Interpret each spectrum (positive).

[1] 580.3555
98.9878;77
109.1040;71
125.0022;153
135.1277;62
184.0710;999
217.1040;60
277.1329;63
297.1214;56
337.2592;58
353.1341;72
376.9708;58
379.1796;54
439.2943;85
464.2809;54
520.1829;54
Tentative formulas, best first: C26H56NNaO9P+ 0.12. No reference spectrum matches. Elutes at 412 s.

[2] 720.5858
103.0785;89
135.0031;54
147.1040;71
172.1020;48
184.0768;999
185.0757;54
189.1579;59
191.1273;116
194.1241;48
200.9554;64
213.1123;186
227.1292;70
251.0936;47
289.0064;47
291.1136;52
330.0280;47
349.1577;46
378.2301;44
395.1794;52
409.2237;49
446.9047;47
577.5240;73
C40H83NO7P+; most likely C40H82NO7P as [M+H]+. No structure assigned. Likely class: Glycerophospholipids. Elutes at 555 s.

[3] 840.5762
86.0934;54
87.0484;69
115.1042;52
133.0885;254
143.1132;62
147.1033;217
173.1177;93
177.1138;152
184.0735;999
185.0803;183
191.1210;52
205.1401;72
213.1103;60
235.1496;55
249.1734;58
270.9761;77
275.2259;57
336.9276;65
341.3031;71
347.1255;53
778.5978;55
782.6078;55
Tentative composition C46H83NO10P+. A better scan would help confirm this. Elutes at 557 s.

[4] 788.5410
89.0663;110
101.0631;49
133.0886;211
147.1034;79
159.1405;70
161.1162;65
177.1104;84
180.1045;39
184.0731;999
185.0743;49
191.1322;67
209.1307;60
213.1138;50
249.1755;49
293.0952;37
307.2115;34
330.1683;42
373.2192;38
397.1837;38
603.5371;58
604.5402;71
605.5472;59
C42H79NO10P+; most likely C42H78NO10P as [M+H]+. No structure assigned. Elutes at 563 s.

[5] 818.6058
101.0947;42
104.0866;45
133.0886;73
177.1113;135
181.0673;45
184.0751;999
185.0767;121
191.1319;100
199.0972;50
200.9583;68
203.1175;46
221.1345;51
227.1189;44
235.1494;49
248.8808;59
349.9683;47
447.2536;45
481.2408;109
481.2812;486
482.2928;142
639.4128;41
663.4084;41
C48H85NO7P+; most likely C48H84NO7P as [M+H]+. No structure assigned. A better scan would help confirm this. Elutes at 582 s.

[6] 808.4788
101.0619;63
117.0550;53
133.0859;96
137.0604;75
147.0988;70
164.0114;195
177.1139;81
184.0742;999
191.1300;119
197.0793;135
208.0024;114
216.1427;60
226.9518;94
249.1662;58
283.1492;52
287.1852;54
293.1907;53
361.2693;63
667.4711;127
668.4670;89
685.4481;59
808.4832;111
Tentative composition C45H72NNaO8P+. Another ion of the same compound would help confirm this. Elutes at 589 s.

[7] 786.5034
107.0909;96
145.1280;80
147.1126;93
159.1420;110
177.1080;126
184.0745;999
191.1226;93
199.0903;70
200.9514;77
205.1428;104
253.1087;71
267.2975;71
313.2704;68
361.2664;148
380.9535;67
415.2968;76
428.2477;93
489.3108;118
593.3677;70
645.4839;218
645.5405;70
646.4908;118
Tentative composition C45H73NO8P+. Likely class: Glycerophospholipids. Elutes at 592 s.

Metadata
Organism: Mus musculus
Mass spectrometer: maXis 4G
Sample: treatment: taurocholic acid gavage; extract: methanol-water (7:3); material: blood
Project: Bile acids gavage experiment
